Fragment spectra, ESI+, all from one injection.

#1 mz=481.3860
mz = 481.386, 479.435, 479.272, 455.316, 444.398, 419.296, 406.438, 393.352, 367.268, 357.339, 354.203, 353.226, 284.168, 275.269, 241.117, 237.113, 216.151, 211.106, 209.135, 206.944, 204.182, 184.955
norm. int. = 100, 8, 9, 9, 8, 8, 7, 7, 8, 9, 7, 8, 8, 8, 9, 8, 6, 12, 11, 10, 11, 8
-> Tentative composition C27H54NaO5+. This ion alone may not settle the call. RT = 518 s

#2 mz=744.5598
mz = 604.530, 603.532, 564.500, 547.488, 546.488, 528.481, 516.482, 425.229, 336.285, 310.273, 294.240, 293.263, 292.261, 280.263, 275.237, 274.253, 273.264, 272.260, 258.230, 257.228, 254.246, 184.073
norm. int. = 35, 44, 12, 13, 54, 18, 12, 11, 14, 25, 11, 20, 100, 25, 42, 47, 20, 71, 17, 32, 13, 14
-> Composition C41H78NO10+; not identified further. RT = 520 s

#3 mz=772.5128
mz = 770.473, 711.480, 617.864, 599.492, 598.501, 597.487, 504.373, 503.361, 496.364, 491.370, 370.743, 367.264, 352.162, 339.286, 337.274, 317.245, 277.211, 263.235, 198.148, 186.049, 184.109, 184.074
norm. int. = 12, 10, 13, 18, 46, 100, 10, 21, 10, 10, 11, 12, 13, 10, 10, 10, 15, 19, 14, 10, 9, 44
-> Probably PS 35:3, C41H74NO10P, as [M+H]+. RT = 522 s.
Fragment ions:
- 184.074 C5H15NO4P+
- 184.109 C6H19NO3P+
- 198.148 C11H20NO2+
- 337.274 C21H37O3+
- 367.264 C25H35O2+
- 496.364 C28H50NO6+
- 503.361 C30H49NO5+•
- 598.501 C35H68NO6+

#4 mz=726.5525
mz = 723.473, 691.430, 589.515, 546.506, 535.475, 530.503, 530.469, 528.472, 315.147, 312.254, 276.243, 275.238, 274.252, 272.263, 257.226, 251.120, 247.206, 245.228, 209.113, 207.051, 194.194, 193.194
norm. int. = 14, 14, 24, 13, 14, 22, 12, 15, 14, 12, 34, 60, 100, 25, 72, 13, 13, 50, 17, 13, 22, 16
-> A weak lead: HexCer 35:2;O4, C41H77NO10, [M+H-H2O]+. RT = 523 s.
Fragment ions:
- 193.194 C14H25+
- 247.206 C17H27O+
- 257.226 C19H29+
- 274.252 C19H32N+
- 275.238 C19H31O+
- 276.243 C19H32O+•
- 312.254 C18H34NO3+
- 315.147 C18H21NO4+•
- 530.503 C36H66O2+•
- 546.506 C32H68NO5+

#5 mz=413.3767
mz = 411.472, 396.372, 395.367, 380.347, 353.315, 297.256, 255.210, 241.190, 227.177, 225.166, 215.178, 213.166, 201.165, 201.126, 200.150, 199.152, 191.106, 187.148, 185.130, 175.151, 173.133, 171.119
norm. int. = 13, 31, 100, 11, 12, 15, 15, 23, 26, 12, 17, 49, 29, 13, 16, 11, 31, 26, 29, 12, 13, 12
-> Composition C29H49O+; not identified further. RT = 524 s

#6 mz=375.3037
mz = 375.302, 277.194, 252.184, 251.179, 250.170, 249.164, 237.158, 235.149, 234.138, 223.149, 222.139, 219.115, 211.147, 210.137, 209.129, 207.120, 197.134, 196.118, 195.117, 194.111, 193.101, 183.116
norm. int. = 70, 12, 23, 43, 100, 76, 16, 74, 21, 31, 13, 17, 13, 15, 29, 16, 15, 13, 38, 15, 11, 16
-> Tentative composition C28H39+. A better scan would help confirm this. RT = 525 s

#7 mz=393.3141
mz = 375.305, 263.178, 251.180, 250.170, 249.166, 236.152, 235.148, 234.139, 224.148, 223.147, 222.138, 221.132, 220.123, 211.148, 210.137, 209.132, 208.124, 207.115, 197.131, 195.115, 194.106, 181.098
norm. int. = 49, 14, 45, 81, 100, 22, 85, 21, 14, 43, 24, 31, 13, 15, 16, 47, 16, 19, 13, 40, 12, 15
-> Tentative composition C28H41O+. RT = 525 s

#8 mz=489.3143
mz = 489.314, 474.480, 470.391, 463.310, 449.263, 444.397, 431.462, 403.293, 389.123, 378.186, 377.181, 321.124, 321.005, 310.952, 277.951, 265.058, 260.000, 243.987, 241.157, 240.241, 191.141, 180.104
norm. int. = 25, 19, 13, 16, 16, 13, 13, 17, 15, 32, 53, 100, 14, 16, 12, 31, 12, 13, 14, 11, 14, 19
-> Tentative composition C29H46O4P+. A better scan would help confirm this. Much of the strong signal is not assigned to this ion. RT = 529 s

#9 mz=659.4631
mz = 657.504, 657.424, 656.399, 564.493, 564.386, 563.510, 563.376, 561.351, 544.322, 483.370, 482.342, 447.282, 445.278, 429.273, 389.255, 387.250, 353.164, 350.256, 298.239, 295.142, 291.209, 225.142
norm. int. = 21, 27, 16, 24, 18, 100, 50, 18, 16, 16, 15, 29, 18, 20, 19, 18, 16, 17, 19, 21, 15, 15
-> Tentative composition C36H68O8P+. This ion alone may not settle the call. RT = 532 s

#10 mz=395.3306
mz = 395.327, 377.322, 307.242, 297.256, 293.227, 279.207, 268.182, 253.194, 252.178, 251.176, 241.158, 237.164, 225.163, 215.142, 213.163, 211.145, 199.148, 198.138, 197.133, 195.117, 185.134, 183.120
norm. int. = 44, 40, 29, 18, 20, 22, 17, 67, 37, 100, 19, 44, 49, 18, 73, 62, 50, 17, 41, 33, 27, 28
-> Composition C28H43O+; not identified further. RT = 534 s.
Structure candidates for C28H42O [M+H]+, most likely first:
- CC(C)C(C)C=CC(C)C1CC=C2C3=C(CCC21C)C1(C)CCC(O)CC1=CC3 0.10
- not listed 0.90
Fragment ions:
- 195.117 C15H15+
- 197.133 C15H17+
- 199.148 C15H19+
- 213.163 C16H21+
- 215.142 C15H19O+
- 225.163 C17H21+
- 237.164 C18H21+
- 241.158 C17H21O+
- 253.194 C19H25+
- 268.182 C19H24O+•
- 293.227 C22H29+
- 297.256 C22H33+ loss of C6H10O
- 307.242 C23H31+ loss of C5H12O
- 377.322 C28H41+ loss of H2O
- 395.327 precursor

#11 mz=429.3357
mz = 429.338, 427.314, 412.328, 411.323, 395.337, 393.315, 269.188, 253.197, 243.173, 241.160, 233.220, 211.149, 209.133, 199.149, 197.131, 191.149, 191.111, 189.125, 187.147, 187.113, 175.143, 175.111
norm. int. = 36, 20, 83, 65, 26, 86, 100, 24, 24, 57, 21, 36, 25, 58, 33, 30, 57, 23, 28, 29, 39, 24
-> Composition C28H45O3+; not identified further. RT = 535 s

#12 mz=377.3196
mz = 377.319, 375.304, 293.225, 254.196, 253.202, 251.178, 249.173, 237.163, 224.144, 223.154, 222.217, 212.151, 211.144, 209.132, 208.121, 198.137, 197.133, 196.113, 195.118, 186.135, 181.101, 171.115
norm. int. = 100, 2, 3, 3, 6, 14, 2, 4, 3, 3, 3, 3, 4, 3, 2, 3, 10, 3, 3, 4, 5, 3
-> Tentative composition C28H41+. RT = 535 s

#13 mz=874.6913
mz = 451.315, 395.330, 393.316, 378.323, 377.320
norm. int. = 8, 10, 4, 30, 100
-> Tentative composition C56H92NO6+. RT = 536 s.
Fragment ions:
- 377.320 C28H41+
- 393.316 C28H41O+
- 395.330 C28H43O+

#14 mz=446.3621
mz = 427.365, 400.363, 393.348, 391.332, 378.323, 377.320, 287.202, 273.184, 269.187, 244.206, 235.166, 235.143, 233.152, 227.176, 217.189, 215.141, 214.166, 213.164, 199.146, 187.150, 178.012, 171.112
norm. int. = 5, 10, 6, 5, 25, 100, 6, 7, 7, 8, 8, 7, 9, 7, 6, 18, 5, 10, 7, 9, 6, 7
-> Tentative composition C28H48NO3+. RT = 536 s

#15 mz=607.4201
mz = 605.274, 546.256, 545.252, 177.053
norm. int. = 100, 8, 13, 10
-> Ion C35H59O8+, likely [M+H]+ of C35H58O8; structure open. Much of the strong signal is not assigned to this ion. RT = 537 s

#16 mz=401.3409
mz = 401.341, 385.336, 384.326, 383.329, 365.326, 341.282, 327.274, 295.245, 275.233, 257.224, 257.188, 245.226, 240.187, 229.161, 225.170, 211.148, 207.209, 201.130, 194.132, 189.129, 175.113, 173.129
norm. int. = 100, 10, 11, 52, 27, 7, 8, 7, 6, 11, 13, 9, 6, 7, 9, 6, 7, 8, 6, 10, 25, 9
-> Composition C27H45O2+; not identified further. RT = 539 s

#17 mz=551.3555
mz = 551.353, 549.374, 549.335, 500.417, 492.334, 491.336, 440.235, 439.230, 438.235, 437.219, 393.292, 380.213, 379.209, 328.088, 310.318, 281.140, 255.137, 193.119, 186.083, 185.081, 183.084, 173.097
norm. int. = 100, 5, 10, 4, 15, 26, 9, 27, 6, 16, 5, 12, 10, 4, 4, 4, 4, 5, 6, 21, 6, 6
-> Tentative composition C29H52NaO8+. RT = 539 s

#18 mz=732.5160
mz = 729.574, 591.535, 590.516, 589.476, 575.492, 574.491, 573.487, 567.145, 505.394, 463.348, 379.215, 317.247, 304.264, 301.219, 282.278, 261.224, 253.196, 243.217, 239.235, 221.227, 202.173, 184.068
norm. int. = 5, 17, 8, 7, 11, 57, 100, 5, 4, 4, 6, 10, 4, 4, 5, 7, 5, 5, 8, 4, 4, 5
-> Tentative composition C39H75NO9P+. RT = 539 s.
Fragment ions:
- 221.227 C16H29+
- 253.196 C19H25+
- 282.278 C18H36NO+
- 304.264 C20H34NO+
- 317.247 C21H33O2+
- 573.487 C37H65O4+
- 589.476 C37H66O3P+
- 590.516 C37H68NO4+
- 591.535 C38H71O4+

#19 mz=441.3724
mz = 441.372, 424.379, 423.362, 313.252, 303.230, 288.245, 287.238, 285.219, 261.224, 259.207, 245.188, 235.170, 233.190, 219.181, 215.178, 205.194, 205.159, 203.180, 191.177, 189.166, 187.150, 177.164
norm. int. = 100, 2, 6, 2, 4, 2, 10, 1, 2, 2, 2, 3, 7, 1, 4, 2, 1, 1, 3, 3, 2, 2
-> Composition C30H49O2+; not identified further. A better scan would help confirm this. RT = 540 s

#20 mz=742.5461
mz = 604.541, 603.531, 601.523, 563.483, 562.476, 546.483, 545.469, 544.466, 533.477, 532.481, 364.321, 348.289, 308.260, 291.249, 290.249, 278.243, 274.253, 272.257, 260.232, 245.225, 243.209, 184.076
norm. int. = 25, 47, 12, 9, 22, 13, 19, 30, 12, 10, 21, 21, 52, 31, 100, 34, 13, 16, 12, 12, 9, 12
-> Tentative composition C41H76NO10+. A better scan would help confirm this. RT = 541 s.
Fragment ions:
- 184.076 C12H10NO+
- 245.225 C18H29+
- 272.257 C16H34NO2+
- 274.253 C19H32N+
- 290.249 C19H32NO+
- 348.289 C22H38NO2+
- 364.321 C23H42NO2+
- 533.477 C31H65O6+
- 545.469 C39H61O+
- 562.476 C39H62O2+•
- 604.541 C39H72O4+•

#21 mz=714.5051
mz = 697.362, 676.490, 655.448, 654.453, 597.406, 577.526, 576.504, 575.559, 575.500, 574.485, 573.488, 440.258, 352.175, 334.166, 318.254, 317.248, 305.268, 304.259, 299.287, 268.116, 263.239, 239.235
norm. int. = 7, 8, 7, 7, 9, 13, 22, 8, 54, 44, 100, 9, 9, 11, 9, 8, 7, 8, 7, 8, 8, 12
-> Ion C37H74NNaO8P+, likely [M+Na]+ of C37H74NO8P; structure open. This ion alone may not settle the call. RT = 542 s.
Fragment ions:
- 268.116 C11H19NNaO5+
- 305.268 C17H37O4+
- 317.248 C21H33O2+
- 575.500 C35H68NaO4+

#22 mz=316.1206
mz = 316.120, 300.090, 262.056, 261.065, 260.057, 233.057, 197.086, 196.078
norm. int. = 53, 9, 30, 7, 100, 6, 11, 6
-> Composition C17H19ClN3O+; not identified further. A better scan would help confirm this. RT = 542 s

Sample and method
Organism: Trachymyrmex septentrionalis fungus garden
Mass spectrometer: maXis
Material: fungus garden
Method: C18 reversed phase, ESI, maXis Q-TOF
Extract: dichloromethane/methanol
Dataset: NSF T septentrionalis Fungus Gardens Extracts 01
